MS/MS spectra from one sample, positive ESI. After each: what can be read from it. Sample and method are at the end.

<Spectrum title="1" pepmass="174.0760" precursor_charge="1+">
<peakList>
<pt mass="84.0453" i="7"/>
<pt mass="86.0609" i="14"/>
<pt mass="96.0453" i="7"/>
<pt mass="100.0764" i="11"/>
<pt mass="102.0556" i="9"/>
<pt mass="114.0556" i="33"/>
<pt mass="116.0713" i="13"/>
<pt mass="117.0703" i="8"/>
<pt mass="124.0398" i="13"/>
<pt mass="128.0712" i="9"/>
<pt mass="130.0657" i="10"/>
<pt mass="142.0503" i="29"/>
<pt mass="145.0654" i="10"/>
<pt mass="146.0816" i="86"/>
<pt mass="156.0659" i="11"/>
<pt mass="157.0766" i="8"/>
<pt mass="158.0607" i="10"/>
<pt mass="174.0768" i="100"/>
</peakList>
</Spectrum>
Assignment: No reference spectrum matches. No confident formula. By mass alone: 146.0816 C6H12NO3+, 142.0503 C6H8NO3+, 128.0712 C6H10NO2+, 116.0713 C5H10NO2+, 114.0556 C5H8NO2+, 102.0556 C4H8NO2+, 100.0764 C5H10NO+, 96.0453 C5H6NO+, 86.0609 C4H8NO+, 84.0453 C4H6NO+. RT 146 s.

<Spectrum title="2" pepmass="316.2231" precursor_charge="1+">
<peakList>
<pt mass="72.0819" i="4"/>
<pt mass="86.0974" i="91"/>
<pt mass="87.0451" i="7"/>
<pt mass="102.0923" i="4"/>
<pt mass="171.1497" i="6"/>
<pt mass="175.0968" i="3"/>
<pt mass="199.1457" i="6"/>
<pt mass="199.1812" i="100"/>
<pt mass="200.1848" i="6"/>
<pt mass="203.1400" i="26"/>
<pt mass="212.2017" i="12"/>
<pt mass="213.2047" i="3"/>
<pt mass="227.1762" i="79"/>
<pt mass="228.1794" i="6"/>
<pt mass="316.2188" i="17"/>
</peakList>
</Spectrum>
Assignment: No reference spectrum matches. No confident formula. By mass alone: 87.0451 C4H7O2+, 86.0974 C5H12N+. RT 153 s.

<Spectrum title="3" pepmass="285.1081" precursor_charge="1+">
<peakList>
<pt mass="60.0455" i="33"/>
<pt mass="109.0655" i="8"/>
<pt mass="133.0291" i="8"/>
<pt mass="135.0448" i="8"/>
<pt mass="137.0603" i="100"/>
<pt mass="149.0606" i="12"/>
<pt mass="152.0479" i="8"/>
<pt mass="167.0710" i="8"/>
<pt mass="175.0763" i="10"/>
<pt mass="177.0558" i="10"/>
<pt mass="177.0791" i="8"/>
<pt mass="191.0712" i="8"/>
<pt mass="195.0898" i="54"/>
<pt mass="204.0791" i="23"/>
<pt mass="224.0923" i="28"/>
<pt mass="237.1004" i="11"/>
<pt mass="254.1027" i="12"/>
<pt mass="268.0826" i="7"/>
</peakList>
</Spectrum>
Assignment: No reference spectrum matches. No confident formula. By mass alone: 109.0655 C7H9O+. RT 159 s.

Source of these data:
Sample origin: Avena barbata
Instrument: Q Exactive
Preparation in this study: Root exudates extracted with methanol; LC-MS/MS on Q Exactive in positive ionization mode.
Run details: setting: hydroponic culture; method: positive mode, MS/MS, Q Exactive; material: root exudate; time: 9 weeks; extract: methanol
Dataset: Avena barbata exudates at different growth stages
